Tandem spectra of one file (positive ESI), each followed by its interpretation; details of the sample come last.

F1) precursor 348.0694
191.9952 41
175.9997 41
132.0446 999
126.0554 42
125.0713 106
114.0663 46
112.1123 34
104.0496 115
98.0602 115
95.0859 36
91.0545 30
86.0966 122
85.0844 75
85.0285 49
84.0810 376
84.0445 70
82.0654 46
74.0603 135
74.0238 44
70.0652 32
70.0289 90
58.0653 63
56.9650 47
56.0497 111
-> Likely formula C14H15NO8 ([M+Na]+, ion C14H15NNaO8+). Likely class: Organooxygen compounds. This scan alone may not settle the call. Confidence 0.72. Collision energy 60.

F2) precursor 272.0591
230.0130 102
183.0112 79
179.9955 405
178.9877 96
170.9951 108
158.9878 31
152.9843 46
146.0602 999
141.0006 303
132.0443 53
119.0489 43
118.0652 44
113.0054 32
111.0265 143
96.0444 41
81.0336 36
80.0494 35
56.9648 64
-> Mass differences fit C3H6 to 230.0130. Main product ions: 179.9955 C4H6NO5S+, 146.0602 C9H8NO+, 141.0006 C6H5O2S+, 111.0265 C6H7S+. Likely formula C11H13NO5S ([M+H]+, ion C11H14NO5S+). Confidence 0.78. Collision energy 50.

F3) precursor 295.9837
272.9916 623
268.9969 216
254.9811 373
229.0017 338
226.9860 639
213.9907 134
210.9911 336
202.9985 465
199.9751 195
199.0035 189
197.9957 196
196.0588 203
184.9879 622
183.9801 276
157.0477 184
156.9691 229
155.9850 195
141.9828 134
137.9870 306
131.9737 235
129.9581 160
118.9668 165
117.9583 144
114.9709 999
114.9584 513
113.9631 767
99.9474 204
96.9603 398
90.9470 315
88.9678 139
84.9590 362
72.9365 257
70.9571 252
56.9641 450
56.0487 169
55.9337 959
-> Reads as inorganic or metal-containing ion. Confidence 0.65. Collision energy 50.

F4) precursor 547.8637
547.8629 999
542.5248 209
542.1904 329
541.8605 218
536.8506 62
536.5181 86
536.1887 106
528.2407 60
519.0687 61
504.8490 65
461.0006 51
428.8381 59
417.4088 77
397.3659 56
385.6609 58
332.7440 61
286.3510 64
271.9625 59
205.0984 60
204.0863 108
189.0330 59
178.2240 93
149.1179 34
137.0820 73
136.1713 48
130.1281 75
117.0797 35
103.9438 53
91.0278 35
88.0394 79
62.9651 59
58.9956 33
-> Low-mass fragments fit 149.1179 C7H17O3+, 137.0820 C6H9N4+, 88.0394 C3H6NO2+. Collision energy 15.

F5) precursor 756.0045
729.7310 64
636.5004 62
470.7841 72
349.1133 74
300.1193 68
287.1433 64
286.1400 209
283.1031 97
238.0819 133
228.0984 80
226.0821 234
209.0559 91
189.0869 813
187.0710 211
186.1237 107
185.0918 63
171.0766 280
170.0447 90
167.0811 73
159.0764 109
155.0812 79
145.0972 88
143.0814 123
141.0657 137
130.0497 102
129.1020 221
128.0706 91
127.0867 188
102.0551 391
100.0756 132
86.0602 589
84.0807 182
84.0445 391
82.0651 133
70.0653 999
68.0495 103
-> Low-mass fragments fit 86.0602 C4H8NO+, 84.0445 C4H6NO+, 70.0653 C4H8N+. Commonly read as 84.0445 (glutamate or glutamine fragment), 70.0653 (proline immonium), though other structures fit. Collision energy 50.

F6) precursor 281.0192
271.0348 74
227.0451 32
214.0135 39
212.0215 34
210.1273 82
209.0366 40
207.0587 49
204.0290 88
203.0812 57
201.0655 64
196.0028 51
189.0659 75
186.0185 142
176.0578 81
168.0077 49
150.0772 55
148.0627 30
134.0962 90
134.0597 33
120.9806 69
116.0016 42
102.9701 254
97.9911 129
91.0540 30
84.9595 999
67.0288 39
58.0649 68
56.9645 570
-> Low-mass fragments fit 58.0649 C3H8N+. Collision energy 50.

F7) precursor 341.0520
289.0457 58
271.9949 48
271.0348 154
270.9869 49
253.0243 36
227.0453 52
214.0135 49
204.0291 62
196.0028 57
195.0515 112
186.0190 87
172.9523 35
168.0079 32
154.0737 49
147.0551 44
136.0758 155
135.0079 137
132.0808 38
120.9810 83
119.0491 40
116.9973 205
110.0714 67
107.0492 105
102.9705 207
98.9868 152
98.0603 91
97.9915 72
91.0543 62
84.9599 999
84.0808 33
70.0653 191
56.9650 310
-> Low-mass fragments fit 136.0758 C8H10NO+, 107.0492 C7H7O+, 70.0653 C4H8N+. Commonly read as 136.0758 (tyrosine immonium), 70.0653 (proline immonium), though other structures fit. Collision energy 60.

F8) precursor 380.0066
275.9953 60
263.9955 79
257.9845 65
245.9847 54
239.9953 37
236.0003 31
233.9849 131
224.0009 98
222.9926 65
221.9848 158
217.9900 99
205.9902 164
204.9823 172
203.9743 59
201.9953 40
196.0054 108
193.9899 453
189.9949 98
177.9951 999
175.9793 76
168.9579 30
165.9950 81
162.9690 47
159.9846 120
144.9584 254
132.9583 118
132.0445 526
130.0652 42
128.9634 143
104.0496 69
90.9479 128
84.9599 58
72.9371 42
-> Reads as metal adduct ion. Confidence 0.56. Collision energy 60.

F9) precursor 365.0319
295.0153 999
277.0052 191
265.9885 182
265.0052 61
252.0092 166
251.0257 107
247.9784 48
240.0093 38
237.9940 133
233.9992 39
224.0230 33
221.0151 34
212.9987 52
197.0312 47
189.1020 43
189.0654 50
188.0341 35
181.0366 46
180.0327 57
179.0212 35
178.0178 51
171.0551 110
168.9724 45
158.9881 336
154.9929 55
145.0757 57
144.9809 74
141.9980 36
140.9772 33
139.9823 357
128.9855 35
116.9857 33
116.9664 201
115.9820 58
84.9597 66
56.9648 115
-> Best ion formula, uncertain: C10H14N4O7PS+. Confidence 0.66. Collision energy 60.

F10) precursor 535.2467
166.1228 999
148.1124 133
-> Low-mass fragments fit 166.1228 C10H16NO+, 148.1124 C10H14N+. Collision energy 20.

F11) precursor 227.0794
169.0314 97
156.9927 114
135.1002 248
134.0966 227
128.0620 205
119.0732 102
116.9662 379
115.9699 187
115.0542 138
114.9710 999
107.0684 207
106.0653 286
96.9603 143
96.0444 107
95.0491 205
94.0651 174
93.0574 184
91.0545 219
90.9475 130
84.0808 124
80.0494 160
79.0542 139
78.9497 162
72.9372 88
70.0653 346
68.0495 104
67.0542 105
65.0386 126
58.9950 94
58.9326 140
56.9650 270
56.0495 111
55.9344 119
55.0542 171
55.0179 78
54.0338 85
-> Ion formula C11H12N2NaO2+; adduct and structure open. This scan alone may not settle the call. Confidence 0.97. Collision energy 80.

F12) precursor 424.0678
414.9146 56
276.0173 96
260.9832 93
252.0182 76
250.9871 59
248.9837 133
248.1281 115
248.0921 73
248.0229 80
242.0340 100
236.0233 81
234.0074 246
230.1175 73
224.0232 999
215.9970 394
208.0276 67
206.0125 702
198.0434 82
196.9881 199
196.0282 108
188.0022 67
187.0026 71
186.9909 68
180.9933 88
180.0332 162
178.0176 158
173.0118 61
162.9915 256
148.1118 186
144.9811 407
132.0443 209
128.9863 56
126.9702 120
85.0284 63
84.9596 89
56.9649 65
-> Reads as metal adduct ion. Confidence 0.62. Collision energy 50.

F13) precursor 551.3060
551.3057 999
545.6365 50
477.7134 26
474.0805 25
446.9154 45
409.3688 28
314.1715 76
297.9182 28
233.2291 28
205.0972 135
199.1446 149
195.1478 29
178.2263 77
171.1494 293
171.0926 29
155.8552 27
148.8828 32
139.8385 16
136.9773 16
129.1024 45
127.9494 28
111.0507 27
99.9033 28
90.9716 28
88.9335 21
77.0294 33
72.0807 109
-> Low-mass fragments fit 171.1494 C9H19N2O+, 129.1024 C6H13N2O+, 72.0807 C4H10N+. Collision energy 20.

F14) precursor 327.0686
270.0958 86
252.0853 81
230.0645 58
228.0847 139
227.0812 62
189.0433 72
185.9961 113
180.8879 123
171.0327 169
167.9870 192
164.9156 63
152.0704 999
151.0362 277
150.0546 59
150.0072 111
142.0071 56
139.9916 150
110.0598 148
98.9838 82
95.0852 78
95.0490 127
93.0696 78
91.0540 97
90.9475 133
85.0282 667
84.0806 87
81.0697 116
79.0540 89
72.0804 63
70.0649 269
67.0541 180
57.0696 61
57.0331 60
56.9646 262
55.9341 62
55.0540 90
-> Mass differences fit C6H8O6 to 151.0362. Low-mass fragments fit 152.0704 C8H10NO2+, 85.0282 C4H5O2+, 70.0649 C4H8N+. Commonly read as 70.0649 (proline immonium), though other structures fit. Collision energy 50.

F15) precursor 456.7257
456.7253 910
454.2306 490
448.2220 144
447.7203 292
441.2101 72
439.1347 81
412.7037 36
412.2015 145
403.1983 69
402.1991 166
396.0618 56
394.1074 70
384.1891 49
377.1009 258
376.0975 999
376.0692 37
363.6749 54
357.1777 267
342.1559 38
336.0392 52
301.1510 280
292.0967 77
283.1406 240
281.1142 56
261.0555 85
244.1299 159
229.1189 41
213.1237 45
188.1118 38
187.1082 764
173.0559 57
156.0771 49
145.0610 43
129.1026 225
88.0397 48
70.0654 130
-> Low-mass fragments fit 173.0559 C6H9N2O4+, 129.1026 C6H13N2O+, 70.0654 C4H8N+. Collision energy 15.

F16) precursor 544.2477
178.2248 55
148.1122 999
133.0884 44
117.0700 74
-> Low-mass fragments fit 148.1122 C10H14N+, 117.0700 C9H9+. Collision energy 60.

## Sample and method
Species named by the depositors: Homo sapiens
Project: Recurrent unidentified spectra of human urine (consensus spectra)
